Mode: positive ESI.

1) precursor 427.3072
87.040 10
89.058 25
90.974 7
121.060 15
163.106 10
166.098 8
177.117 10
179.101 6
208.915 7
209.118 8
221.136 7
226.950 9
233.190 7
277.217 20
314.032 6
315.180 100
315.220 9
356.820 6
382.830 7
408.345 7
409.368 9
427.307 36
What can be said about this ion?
Tentative composition C24H43O6+. This ion alone may not settle the call. tR 12.9 min.

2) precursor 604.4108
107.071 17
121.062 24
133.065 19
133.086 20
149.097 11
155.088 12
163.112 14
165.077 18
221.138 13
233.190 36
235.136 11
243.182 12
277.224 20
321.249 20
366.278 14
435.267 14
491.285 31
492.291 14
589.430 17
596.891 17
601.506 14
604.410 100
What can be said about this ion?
Tentative composition C32H59O10+. The selected precursor is its M+1 isotope peak. tR 12.9 min.

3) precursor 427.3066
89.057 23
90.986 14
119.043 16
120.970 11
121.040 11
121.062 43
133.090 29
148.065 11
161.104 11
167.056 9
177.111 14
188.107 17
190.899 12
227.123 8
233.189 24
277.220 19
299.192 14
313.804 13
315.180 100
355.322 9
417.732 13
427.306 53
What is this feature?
Tentative composition C24H43O6+. A better scan would help confirm this. Much of the strong signal is not assigned to this ion. tR 12.9 min.

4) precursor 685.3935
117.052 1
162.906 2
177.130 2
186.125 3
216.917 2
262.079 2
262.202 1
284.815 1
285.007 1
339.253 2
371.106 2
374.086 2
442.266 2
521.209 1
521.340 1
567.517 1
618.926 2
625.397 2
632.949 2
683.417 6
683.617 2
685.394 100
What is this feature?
Ion formula C34H62KO11+; adduct and structure open. This ion alone may not settle the call. tR 12.9 min.

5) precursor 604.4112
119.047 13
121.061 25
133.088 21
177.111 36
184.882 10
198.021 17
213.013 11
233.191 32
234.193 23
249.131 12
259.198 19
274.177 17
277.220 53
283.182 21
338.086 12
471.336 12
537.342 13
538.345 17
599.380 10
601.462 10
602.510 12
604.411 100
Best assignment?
Tentative composition C32H59O10+. The selected precursor is its M+1 isotope peak. tR 12.9 min.

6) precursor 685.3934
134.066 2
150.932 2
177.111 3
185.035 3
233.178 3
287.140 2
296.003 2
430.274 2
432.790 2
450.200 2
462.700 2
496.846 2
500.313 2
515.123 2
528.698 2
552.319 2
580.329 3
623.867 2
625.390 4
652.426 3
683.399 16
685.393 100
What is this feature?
Ion formula C34H62KO11+; adduct and structure open. This ion alone may not settle the call. tR 12.9 min.

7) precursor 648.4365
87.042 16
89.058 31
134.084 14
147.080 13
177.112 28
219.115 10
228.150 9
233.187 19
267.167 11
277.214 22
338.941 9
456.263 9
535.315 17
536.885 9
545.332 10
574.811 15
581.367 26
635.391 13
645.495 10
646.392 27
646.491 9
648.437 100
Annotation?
Tentative composition C34H63O11+. The selected precursor is its M+1 isotope peak. tR 12.9 min.

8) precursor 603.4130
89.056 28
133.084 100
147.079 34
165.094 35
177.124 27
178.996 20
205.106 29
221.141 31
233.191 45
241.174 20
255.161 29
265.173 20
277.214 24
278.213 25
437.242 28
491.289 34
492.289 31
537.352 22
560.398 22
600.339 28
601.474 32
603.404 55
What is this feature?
Tentative composition C32H59O10+. A better scan would help confirm this. Much of the strong signal is not assigned to this ion. tR 12.9 min.

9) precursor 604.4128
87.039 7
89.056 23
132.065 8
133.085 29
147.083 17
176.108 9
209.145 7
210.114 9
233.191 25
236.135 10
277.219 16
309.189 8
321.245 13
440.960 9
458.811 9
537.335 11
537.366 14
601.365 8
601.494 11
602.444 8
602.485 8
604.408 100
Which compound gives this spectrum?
Tentative composition C32H59O10+. The selected precursor is its M+1 isotope peak. tR 13.0 min.

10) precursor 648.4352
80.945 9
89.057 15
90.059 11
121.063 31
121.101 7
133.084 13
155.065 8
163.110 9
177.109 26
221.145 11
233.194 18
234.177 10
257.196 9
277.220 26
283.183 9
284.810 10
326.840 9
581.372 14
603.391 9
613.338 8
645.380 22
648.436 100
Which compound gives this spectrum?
Tentative composition C34H63O11+. The selected precursor is its M+1 isotope peak. tR 13.0 min.

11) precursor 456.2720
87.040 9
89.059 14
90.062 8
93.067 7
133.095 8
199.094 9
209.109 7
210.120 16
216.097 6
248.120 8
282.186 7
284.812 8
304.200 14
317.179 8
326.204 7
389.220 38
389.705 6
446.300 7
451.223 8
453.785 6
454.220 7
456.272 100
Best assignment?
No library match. Formula: undetermined. Fragments with one fitting formula: 89.059 C4H9O2+. tR 13.0 min.

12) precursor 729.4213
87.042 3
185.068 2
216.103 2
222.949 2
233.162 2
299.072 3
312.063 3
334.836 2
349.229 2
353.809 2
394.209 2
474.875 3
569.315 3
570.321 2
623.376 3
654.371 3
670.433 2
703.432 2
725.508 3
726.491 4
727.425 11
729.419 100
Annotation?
Tentative composition C39H62NaO11+. A better scan would help confirm this. tR 13.0 min.

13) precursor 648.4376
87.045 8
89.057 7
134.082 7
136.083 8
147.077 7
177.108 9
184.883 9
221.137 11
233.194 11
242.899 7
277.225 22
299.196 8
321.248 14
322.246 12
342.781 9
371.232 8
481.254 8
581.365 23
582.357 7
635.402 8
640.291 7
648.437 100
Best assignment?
Tentative composition C34H63O11+. The selected precursor is its M+1 isotope peak. tR 13.0 min.

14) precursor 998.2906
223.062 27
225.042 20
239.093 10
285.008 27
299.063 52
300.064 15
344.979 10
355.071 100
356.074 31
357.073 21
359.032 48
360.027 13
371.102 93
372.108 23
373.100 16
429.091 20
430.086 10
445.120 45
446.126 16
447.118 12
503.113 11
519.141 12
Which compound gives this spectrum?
Likely siloxane background ion. tR 13.0 min.

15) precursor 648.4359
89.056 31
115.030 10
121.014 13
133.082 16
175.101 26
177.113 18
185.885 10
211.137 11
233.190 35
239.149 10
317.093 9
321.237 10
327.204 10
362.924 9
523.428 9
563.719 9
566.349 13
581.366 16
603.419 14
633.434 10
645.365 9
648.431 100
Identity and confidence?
Tentative composition C34H63O11+. The selected precursor is its M+1 isotope peak. tR 13.0 min.

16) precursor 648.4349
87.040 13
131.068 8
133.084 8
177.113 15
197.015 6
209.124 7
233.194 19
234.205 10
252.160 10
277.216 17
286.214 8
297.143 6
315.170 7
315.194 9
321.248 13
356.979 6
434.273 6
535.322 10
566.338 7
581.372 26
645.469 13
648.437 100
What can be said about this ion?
Tentative composition C34H63O11+. The selected precursor is its M+1 isotope peak. tR 13.1 min.

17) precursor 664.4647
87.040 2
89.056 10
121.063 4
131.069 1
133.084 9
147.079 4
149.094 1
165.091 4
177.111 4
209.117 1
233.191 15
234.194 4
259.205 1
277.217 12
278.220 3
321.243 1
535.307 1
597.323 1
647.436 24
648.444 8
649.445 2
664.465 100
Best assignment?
[M+NH4]+ of C34H62O11; best candidate, uncertain: Oxtoxynol-10, CC(C)(C)CC(C)(C)c1ccc(OCCOCCOCCOCCOCCOCCOCCOCCOCCOCCO)cc1. Likely class: Benzene and substituted derivatives. tR 13.1 min.
Structure candidates for C34H62O11 [M+NH4]+, most likely first: Oxtoxynol-10, CC(C)(C)CC(C)(C)c1ccc(OCCOCCOCCOCCOCCOCCOCCOCCOCCOCCO)cc1 0.60; CCCCCCCCc1ccc(OCCOCCOCCOCCOCCOCCOCCOCCOCCOCCO)cc1 0.10; CCCCCC(C)(C)c1ccc(OCCOCCOCCOCCOCCOCCOCCOCCOCCOCCO)cc1 0.04; none of these 0.26

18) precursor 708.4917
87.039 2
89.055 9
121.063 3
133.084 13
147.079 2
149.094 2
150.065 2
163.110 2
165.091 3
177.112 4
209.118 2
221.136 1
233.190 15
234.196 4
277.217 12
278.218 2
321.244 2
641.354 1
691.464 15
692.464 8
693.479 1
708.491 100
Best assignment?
[M+NH4]+ of C36H66O12; best candidate, uncertain: Octoxynol-11, CC(C)(C)CC(C)(C)c1ccc(OCCOCCOCCOCCOCCOCCOCCOCCOCCOCCOCCO)cc1. tR 13.1 min.
Structure candidates for C36H66O12 [M+NH4]+, most likely first: Octoxynol-11, CC(C)(C)CC(C)(C)c1ccc(OCCOCCOCCOCCOCCOCCOCCOCCOCCOCCOCCO)cc1 0.51; CCCCCCCCc1ccc(OCCOCCOCCOCCOCCOCCOCCOCCOCCOCCOCCO)cc1 0.11; none of these 0.38

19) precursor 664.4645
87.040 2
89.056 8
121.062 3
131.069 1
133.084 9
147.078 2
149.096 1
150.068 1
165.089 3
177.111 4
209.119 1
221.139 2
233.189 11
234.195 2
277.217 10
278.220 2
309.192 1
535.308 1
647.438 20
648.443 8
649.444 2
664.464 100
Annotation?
[M+NH4]+ of C34H62O11; best candidate, uncertain: Oxtoxynol-10, CC(C)(C)CC(C)(C)c1ccc(OCCOCCOCCOCCOCCOCCOCCOCCOCCOCCO)cc1. tR 13.1 min.
Structure candidates for C34H62O11 [M+NH4]+, most likely first: Oxtoxynol-10, CC(C)(C)CC(C)(C)c1ccc(OCCOCCOCCOCCOCCOCCOCCOCCOCCOCCO)cc1 0.60; CCCCCCCCc1ccc(OCCOCCOCCOCCOCCOCCOCCOCCOCCOCCO)cc1 0.10; CCCCCC(C)(C)c1ccc(OCCOCCOCCOCCOCCOCCOCCOCCOCCOCCO)cc1 0.04; none of these 0.26

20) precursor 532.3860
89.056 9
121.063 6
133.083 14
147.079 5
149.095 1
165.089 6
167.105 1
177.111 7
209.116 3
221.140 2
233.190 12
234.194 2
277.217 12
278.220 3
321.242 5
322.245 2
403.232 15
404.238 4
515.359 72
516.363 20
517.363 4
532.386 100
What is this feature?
[M+NH4]+ of C28H50O8, probably CC(C)(C)CC(C)(C)c1ccc(OCCOCCOCCOCCOCCOCCOCCO)cc1. Likely class: Benzene and substituted derivatives. tR 13.1 min.
Structure candidates for C28H50O8 [M+NH4]+, most likely first: CC(C)(C)CC(C)(C)c1ccc(OCCOCCOCCOCCOCCOCCOCCO)cc1 0.76; CCCCCC(C)(C)c1ccc(OCCOCCOCCOCCOCCOCCOCCO)cc1 0.04; none of these 0.20

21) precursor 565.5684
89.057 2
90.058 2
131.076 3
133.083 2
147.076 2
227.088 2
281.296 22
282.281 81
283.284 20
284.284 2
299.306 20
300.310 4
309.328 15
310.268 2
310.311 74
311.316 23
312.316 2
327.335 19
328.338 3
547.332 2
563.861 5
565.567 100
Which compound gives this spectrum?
Likely N-[2-(hexadecanoylamino)ethyl]octadecanamide, CCCCCCCCCCCCCCCCCC(=O)NCCNC(=O)CCCCCCCCCCCCCCC or a close isomer (C36H72N2O2, [M+H]+). tR 13.1 min.
Structure candidates for C36H72N2O2 [M+H]+, most likely first: N-[2-(hexadecanoylamino)ethyl]octadecanamide, CCCCCCCCCCCCCCCCCC(=O)NCCNC(=O)CCCCCCCCCCCCCCC 0.72; none of these 0.28

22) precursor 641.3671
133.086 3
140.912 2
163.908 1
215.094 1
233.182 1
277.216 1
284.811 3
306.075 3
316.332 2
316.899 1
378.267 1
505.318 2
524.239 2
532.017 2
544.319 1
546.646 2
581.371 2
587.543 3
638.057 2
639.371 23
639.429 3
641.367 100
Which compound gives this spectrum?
Ion formula C32H58KO10+; adduct and structure open. This ion alone may not settle the call. tR 13.1 min.

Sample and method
Source: Citrus sinensis
MS platform: maXis 4G
Material: leaf
Extract: ethanol (100%)
Project: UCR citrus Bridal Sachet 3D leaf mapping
Keywords: citrus, orange, HLB, greening, leaf
